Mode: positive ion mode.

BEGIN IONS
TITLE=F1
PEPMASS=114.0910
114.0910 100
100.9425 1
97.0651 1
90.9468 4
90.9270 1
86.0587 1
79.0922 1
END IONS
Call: The ion is C6H12NO+. This scan alone may not settle the call. Elutes at 102 s.

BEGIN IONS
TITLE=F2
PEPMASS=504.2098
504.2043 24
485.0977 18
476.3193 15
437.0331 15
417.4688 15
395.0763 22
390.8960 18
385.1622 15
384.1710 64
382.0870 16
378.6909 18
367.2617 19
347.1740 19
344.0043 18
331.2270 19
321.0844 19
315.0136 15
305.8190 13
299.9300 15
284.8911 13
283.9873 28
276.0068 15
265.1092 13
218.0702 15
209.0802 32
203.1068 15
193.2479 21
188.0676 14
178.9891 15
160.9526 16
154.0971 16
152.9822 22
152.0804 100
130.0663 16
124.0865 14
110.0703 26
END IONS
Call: Fragments with one fitting formula: 154.0971 C7H12N3O+, 124.0865 C6H10N3+, 110.0703 C5H8N3+. Often a marker: 110.0703 (histidine immonium); isomers are possible. No confident formula. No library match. Elutes at 103 s.

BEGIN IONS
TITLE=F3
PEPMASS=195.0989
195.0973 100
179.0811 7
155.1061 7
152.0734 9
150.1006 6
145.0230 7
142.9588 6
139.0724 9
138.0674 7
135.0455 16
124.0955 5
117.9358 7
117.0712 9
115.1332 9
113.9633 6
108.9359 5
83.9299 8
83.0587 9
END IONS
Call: Ion formula probably C9H16NaO3+. This scan alone may not settle the call. Elutes at 103 s.

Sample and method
Source: Homo sapiens
Mass spectrometer: maXis 4G
Preparation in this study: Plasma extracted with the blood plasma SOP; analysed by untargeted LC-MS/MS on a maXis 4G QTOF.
Material: blood plasma
Clinical group: liver cirrhosis
Project: Nobel twin study blood plasma
Keywords: blood, serum, twins, NAFLD, Cirrhosis
Accession: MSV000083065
